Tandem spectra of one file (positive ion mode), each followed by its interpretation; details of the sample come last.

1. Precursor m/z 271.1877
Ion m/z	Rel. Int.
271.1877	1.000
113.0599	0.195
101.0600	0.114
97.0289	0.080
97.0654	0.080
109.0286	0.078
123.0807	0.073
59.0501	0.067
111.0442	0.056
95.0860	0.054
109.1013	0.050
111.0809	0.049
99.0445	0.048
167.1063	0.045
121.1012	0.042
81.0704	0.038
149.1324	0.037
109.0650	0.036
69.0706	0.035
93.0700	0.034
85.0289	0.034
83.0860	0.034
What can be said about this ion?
By mass alone: 83.0860 C6H11+, 69.0706 C5H9+, 59.0501 C3H7O+. Formula candidates: C15H27O4+ 0.29. Eluted at 545 s.

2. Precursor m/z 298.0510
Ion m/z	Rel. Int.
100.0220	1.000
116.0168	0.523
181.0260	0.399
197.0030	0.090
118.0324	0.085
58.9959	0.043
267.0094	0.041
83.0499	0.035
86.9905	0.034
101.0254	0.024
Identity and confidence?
Formula candidates: C11H12N3O5S+ 0.26; C14H13NNaO3S+ 0.08. Eluted at 178 s.

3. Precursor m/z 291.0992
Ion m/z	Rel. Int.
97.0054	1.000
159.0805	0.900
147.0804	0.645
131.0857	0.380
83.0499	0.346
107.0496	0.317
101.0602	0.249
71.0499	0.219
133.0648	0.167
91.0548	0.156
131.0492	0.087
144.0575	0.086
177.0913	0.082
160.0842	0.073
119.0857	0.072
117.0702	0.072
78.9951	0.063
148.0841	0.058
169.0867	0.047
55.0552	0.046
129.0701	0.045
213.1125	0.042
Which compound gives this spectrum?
Formula candidates: C14H15N2O5+ 0.20. Eluted at 343 s.

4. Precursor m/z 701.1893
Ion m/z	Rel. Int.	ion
109.0288	1.000	C6H5O2+
641.1679	0.698	C26H34NaO17+ (loss of C2H4O2)
701.1884	0.613	C28H38NaO19+ precursor
127.0390	0.346	C6H7O3+
169.0494	0.282
581.1459	0.200
251.0521	0.164
353.0843	0.154
81.0343	0.151	C5H5O+
642.1740	0.091
97.0289	0.089	C5H5O2+
139.0388	0.069
371.0943	0.046
110.0321	0.042
413.1033	0.041	C16H22NaO11+
521.1265	0.035
293.0636	0.034
191.0317	0.030
123.0807	0.028
53.0395	0.026
539.1404	0.025
209.0426	0.023
Annotation?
Tentatively CC(=O)OCC1OC(OC2C(OC(C)=O)OC(COC(C)=O)C(OC(C)=O)C2OC(C)=O)C(OC(C)=O)C(OC(C)=O)C1OC(C)=O or a related isomer (C28H38O19, [M+Na]+). Confidence 0.51. Eluted at 543 s.
Chance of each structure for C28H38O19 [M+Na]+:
- 0.19 Beta-gentiobiose octaacetate, CC(=O)OCC1OC(OCC2OC(OC(C)=O)C(OC(C)=O)C(OC(C)=O)C2OC(C)=O)C(OC(C)=O)C(OC(C)=O)C1OC(C)=O
- 0.09 Cellobiose octaacetate, CC(=O)OCC1OC(OC2C(COC(C)=O)OC(OC(C)=O)C(OC(C)=O)C2OC(C)=O)C(OC(C)=O)C(OC(C)=O)C1OC(C)=O
- 0.09 CC(=O)OCC(OC(C)=O)C(OC(C)=O)C(OC1OC(COC(C)=O)C(OC(C)=O)C(OC(C)=O)C1OC(C)=O)C(C=O)OC(C)=O
- 0.05 CC(=O)OCC1OC(OC2C(OC(C)=O)OC(COC(C)=O)C(OC(C)=O)C2OC(C)=O)C(OC(C)=O)C(OC(C)=O)C1OC(C)=O
- 0.04 CC(=O)OCC1OC(OC2C(OC(C)=O)C(COC(C)=O)OC(OC(C)=O)C2OC(C)=O)C(OC(C)=O)C(OC(C)=O)C1OC(C)=O
- 0.54 other

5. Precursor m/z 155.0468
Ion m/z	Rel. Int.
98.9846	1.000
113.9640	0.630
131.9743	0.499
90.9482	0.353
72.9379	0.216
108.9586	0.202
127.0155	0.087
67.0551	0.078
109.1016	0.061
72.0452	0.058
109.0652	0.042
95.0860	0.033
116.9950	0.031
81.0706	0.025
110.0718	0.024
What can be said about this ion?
Best ion formula, uncertain: C4H12O4P+. May be an in-source fragment. Much of the strong signal is not assigned to this ion. Eluted at 368 s.

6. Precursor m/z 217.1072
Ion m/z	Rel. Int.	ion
155.0703	1.000	C8H11O3+ (loss of C2H6O2)
217.1068	0.729	C10H17O5+ precursor
173.0809	0.669	C8H13O4+ (loss of C2H4O)
111.0444	0.478	C6H7O2+ (loss of C4H10O3)
129.0547	0.300	C6H9O3+ (loss of C4H8O2)
83.0498	0.190	C5H7O+ (loss of C5H10O4)
101.0602	0.160	C5H9O2+ (loss of C5H8O3)
175.1118	0.149
123.0242	0.147
159.1169	0.126
89.0604	0.125	C4H9O2+ (loss of C6H8O3)
55.0551	0.102	C4H7+ (loss of C6H10O5)
199.0966	0.088	C10H15O4+ (loss of H2O)
119.0858	0.084	C9H11+ (loss of CH6O5)
151.9377	0.080
153.9367	0.076
156.0739	0.070
171.1162	0.069
159.0806	0.066
133.1010	0.065
121.1012	0.057
95.0862	0.057	C7H11+ (loss of C3H6O5)
What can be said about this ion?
Tentatively Lactone G (AA-DEG), O=C1CCCCC(=O)OCCOCCO1 or a related isomer (C10H16O5, [M+H]+). Confidence 0.59. Eluted at 607 s.
Chance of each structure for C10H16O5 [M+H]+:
- 0.39 Lactone G (AA-DEG), O=C1CCCCC(=O)OCCOCCO1
- 0.61 other

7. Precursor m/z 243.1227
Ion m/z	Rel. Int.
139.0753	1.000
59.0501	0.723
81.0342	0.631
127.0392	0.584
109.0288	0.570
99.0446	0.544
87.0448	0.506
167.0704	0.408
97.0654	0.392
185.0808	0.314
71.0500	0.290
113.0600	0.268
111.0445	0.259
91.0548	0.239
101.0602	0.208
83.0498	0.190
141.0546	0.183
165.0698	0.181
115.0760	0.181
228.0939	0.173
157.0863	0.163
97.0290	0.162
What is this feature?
Losses from the precursor: C6H10O4 to 97.0654. Formula candidates: C12H19O5+ 0.61. Top candidate: [M+H]+ of C12H18O5. If C12H19O5+: fragments: 185.0808 C9H13O4+, 167.0704 C9H11O3+, 157.0863 C8H13O3+, 141.0546 C7H9O3+, 139.0753 C8H11O2+, 127.0392 C6H7O3+, 115.0760 C6H11O2+, 113.0600 C6H9O2+, 111.0445 C6H7O2+, 109.0288 C6H5O2+, 101.0602 C5H9O2+, 99.0446 C5H7O2+, 97.0654 C6H9O+, 97.0290 C5H5O2+, 91.0548 C7H7+, 87.0448 C4H7O2+, 83.0498 C5H7O+, 81.0342 C5H5O+, 71.0500 C4H7O+, 59.0501 C3H7O+. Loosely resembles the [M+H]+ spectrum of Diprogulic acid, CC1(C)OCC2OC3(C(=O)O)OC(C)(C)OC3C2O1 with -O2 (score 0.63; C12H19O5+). Eluted at 544 s.

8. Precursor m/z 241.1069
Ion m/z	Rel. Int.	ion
241.1064	1.000	C12H17O5+ precursor
113.0600	0.412	C6H9O2+ (loss of C6H8O3)
200.2008	0.380
155.0700	0.281	C8H11O3+ (loss of C4H6O2)
167.0702	0.253	C9H11O3+ (loss of C3H6O2)
87.0446	0.231	C4H7O2+ (loss of C8H10O3)
121.1013	0.216
59.0500	0.215	C3H7O+ (loss of C9H10O4)
137.0594	0.214	C8H9O2+ (loss of C4H8O3)
123.0805	0.206
183.0651	0.195	C9H11O4+ (loss of C3H6O)
181.0857	0.191	C10H13O3+ (loss of C2H4O2)
95.0497	0.184	C6H7O+ (loss of C6H10O4)
97.0654	0.182	C6H9O+ (loss of C6H8O4)
125.0233	0.182	C6H5O3+ (loss of C6H12O2)
139.0753	0.170	C8H11O2+ (loss of C4H6O3)
109.0651	0.167	C7H9O+ (loss of C5H8O4)
81.0341	0.164	C5H5O+ (loss of C7H12O4)
97.0288	0.161	C5H5O2+ (loss of C7H12O3)
109.0286	0.156	C6H5O2+ (loss of C6H12O3)
111.0807	0.156	C7H11O+ (loss of C5H6O4)
93.0703	0.154	C7H9+ (loss of C5H8O5)
Best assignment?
C12H17O5+; most likely C12H16O5 as [M+H]+. No structure assigned. Confidence 0.72. Eluted at 520 s.
Chance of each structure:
- 0.06 2-[5-(1,3-dioxan-2-yl)furan-2-yl]-1,3-dioxane, c1cc(C2OCCCO2)oc1C1OCCCO1 as [M+H]+
- 0.05 CC1(C)OC=C(C2OC(O)C3OC(C)(C)OC23)O1 as [M+H-H2O]+
- 0.89 other

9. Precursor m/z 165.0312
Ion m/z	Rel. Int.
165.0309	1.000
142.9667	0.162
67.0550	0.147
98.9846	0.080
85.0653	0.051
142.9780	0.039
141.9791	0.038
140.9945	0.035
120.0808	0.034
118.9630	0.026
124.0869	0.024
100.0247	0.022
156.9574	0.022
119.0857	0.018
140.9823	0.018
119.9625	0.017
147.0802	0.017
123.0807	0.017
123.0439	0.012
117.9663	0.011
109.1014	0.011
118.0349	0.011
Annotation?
Losses from the precursor: HPO3 to 85.0653, H3PO4 to 67.0550. By mass alone: 67.0550 C5H7+. Eluted at 206 s.

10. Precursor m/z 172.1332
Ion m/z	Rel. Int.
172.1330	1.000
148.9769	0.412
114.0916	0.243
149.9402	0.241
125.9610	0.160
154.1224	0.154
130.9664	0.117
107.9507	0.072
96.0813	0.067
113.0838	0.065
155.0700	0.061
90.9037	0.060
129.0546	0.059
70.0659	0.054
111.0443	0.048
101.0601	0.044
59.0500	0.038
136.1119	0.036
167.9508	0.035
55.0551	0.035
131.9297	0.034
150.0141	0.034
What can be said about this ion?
Ion formula C9H18NO2+; adduct and structure open. Eluted at 65 s.

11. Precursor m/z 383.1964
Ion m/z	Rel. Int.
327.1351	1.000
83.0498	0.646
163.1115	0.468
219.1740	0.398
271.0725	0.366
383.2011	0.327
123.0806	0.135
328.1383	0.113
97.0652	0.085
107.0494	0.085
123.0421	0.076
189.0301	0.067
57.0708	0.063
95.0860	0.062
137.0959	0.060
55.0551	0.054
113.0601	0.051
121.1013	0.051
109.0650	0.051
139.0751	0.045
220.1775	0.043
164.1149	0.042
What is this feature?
Losses from the precursor: C4H8 to 327.1351. By mass alone: 57.0708 C4H9+, 55.0551 C4H7+. Formula candidates: C22H27N2O4+ 0.36. Eluted at 555 s.

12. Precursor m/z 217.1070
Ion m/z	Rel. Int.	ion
155.0701	1.000	C8H11O3+ (loss of C2H6O2)
217.1064	0.801	C10H17O5+ precursor
173.0808	0.766	C8H13O4+ (loss of C2H4O)
111.0443	0.478	C6H7O2+ (loss of C4H10O3)
129.0547	0.334	C6H9O3+ (loss of C4H8O2)
83.0497	0.164	C5H7O+ (loss of C5H10O4)
101.0602	0.156	C5H9O2+ (loss of C5H8O3)
89.0603	0.119	C4H9O2+ (loss of C6H8O3)
55.0551	0.094	C4H7+ (loss of C6H10O5)
199.0965	0.068	C10H15O4+ (loss of H2O)
156.0736	0.065
127.0756	0.059	C7H11O2+ (loss of C3H6O3)
151.9375	0.048
175.1119	0.046
174.0840	0.042
87.0447	0.037
85.0655	0.035
153.9365	0.034
83.0863	0.031
89.0240	0.031
159.1169	0.027
147.0645	0.023
Best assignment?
Tentatively Lactone G (AA-DEG), O=C1CCCCC(=O)OCCOCCO1 or a related isomer (C10H16O5, [M+H]+). Confidence 0.62. Eluted at 457 s.
Chance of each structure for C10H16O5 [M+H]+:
- 0.41 Lactone G (AA-DEG), O=C1CCCCC(=O)OCCOCCO1
- 0.59 other

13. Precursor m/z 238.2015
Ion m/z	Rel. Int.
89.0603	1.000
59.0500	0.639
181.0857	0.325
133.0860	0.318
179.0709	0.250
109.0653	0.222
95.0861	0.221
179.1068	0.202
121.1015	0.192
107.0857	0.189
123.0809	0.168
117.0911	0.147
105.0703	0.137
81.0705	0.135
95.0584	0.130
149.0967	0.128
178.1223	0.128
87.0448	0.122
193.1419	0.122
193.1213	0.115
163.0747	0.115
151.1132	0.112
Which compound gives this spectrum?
Not annotated. Eluted at 226 s.

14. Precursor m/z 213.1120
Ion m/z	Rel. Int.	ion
97.0289	1.000	C5H5O2+ (loss of C6H12O2)
149.9404	0.614
59.0501	0.220	C3H7O+ (loss of C8H10O3)
213.1112	0.131	C11H17O4+ precursor
131.9297	0.110
111.0808	0.098	C7H11O+ (loss of C4H6O3)
97.0654	0.083	C6H9O+ (loss of C5H8O3)
172.9563	0.081
167.9508	0.075
137.0961	0.072
109.0651	0.072	C7H9O+ (loss of C4H8O3)
95.0498	0.067	C6H7O+ (loss of C5H10O3)
137.0596	0.062	C8H9O2+ (loss of C3H8O2)
90.9037	0.062
153.0909	0.060	C9H13O2+ (loss of C2H4O2)
107.0859	0.059	C8H11+ (loss of C3H6O4)
121.1015	0.059
195.1379	0.058
109.1017	0.056	C8H13+ (loss of C3H4O4)
95.0862	0.053	C7H11+ (loss of C4H6O4)
93.0705	0.051	C7H9+ (loss of C4H8O4)
155.0703	0.047	C8H11O3+ (loss of C3H6O)
What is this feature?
Best ion formula, uncertain: C11H17O4+. Confidence 0.65. Eluted at 533 s.

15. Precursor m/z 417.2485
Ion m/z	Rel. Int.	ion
59.0500	1.000	C3H7O+
417.2477	0.349	C21H37O8+ precursor
97.0653	0.214	C6H9O+
109.0289	0.196	C6H5O2+
125.0232	0.180	C6H5O3+
111.0443	0.171	C6H7O2+
123.0801	0.166
167.0706	0.126	C9H11O3+
99.0446	0.125	C5H7O2+
113.0595	0.122	C6H9O2+
57.0343	0.108	C3H5O+
115.0756	0.108	C6H11O2+
109.0647	0.106	C7H9O+
185.0805	0.098	C9H13O4+
81.0342	0.097	C5H5O+
95.0858	0.093	C7H11+
139.0752	0.092	C8H11O2+
87.0445	0.089	C4H7O2+
83.0497	0.078	C5H7O+
109.1014	0.077	C8H13+
117.0912	0.075	C6H13O2+
111.0808	0.075	C7H11O+
What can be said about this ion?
Best ion formula, uncertain: C21H37O8+. Confidence 0.61. Eluted at 557 s.

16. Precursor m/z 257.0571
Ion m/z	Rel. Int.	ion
159.0804	1.000	C11H11O+ (loss of H3PO4)
131.0856	0.531	C10H11+ (loss of CH3O5P)
144.0569	0.251
131.0492	0.201	C9H7O+ (loss of C2H7O4P)
141.0698	0.136
91.0548	0.133	C7H7+ (loss of C4H7O5P)
117.0704	0.083	C9H9+ (loss of C2H5O5P)
169.0755	0.075
140.0680	0.070
160.0836	0.066
129.0699	0.063	C10H9+ (loss of CH5O5P)
97.0654	0.062	C6H9O+ (loss of C5H5O4P)
257.0589	0.057	C11H14O5P+ precursor
111.0446	0.051	C6H7O2+ (loss of C5H7O3P)
113.0604	0.050	C6H9O2+ (loss of C5H5O3P)
111.0805	0.049	C7H11O+ (loss of C4H3O4P)
137.0967	0.043
123.0811	0.040
116.0626	0.038
95.0864	0.035
109.0656	0.034
115.0550	0.031
Identity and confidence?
Best ion formula, uncertain: C11H14O5P+. Confidence 0.61. Eluted at 516 s.

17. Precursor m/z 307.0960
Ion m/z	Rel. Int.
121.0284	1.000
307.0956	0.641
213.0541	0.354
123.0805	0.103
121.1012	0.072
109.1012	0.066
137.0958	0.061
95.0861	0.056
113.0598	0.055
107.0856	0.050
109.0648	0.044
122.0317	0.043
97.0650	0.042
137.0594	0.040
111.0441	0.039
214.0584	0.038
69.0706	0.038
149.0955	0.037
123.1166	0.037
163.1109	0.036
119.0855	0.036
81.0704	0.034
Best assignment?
Formula candidates: C19H15O4+ 0.65. Top candidate: [M+H]+ of C19H14O4. If C19H15O4+: assigned ions: 213.0541 C13H9O3+, 121.0284 C7H5O2+, 109.0648 C7H9O+. Eluted at 562 s.

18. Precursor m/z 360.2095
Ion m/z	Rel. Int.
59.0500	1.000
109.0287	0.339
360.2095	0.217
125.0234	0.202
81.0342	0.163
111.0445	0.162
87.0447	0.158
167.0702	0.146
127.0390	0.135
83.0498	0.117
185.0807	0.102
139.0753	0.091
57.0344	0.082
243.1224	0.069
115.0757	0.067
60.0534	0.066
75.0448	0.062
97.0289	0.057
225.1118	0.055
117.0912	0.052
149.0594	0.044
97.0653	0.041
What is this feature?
C18H31O7+; most likely C18H30O7 as [M+H]+. No structure assigned. What was isolated is the M+1 isotope of that ion. Confidence 0.71. Eluted at 521 s.

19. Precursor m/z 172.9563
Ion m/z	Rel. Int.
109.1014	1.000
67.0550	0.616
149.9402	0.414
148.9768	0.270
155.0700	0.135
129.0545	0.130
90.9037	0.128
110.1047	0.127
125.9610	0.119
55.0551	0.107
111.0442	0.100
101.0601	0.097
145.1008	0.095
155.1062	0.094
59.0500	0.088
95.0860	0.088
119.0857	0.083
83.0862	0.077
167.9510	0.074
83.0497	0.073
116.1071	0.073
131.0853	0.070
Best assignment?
No annotation. Eluted at 566 s.

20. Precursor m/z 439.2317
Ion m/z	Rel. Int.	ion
439.2324	1.000	C21H36NaO8+ precursor
123.0810	0.590
97.0655	0.407	C6H9O+
123.0418	0.352	C5H8NaO2+
95.0862	0.334	C7H11+
121.1013	0.252
89.0604	0.246	C4H9O2+
109.1018	0.244	C8H13+
139.0753	0.242
137.0963	0.234
99.0446	0.219	C5H7O2+
109.0656	0.203	C7H9O+
93.0706	0.200	C7H9+
111.0809	0.198	C7H11O+
193.0839	0.197	C9H14NaO3+
101.0603	0.191	C5H9O2+
267.1208	0.188
239.1490	0.185	C10H23O6+
107.0864	0.182	C8H11+
113.0602	0.181	C6H9O2+
251.1264	0.179
81.0707	0.168	C6H9+
What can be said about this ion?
C21H36NaO8+; most likely C21H36O8 as [M+Na]+. No structure assigned. Confidence 0.74. Eluted at 559 s.

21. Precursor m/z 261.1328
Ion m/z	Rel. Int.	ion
81.0340	1.000	C5H5O+ (loss of C7H16O5)
261.1310	0.626
59.0500	0.562	C3H7O+
87.0446	0.448	C4H7O2+ (loss of C8H14O4)
99.0444	0.372	C5H7O2+ (loss of C7H14O4)
185.0807	0.274	C9H13O4+ (loss of C3H8O2)
127.0388	0.251	C6H7O3+ (loss of C6H14O3)
97.0288	0.250	C5H5O2+ (loss of C7H16O4)
69.0342	0.220	C4H5O+ (loss of C8H16O5)
111.0443	0.136	C6H7O2+ (loss of C6H14O4)
58.0659	0.108
109.0287	0.102	C6H5O2+ (loss of C6H16O4)
83.0498	0.094	C5H7O+ (loss of C7H14O5)
71.0497	0.087	C4H7O+ (loss of C8H14O5)
167.0699	0.083	C9H11O3+ (loss of C3H10O3)
85.0285	0.080	C4H5O2+ (loss of C8H16O4)
123.0798	0.079
101.0594	0.073	C5H9O2+ (loss of C7H12O4)
113.0594	0.070	C6H9O2+ (loss of C6H12O4)
157.0850	0.064	C8H13O3+ (loss of C4H8O3)
121.1007	0.063
93.0699	0.061	C7H9+ (loss of C5H12O6)
What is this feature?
C12H21O6+; most likely C12H20O6 as [M+H]+. No structure assigned. Confidence 0.84. Eluted at 536 s.

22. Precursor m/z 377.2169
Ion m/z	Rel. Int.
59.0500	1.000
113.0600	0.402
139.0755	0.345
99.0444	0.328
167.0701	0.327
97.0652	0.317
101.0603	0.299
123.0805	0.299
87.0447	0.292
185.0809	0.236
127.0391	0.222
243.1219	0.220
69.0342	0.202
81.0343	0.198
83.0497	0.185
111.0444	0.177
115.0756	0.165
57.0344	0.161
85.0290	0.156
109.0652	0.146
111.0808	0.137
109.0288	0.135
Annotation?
By mass alone: 87.0447 C4H7O2+, 59.0500 C3H7O+, 57.0344 C3H5O+. Formula candidates: C18H33O8+ 0.41. Eluted at 526 s.

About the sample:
Source given for the study: environmental samples
Method: laboratory 12
Extract: PPL solid-phase extraction
Dataset: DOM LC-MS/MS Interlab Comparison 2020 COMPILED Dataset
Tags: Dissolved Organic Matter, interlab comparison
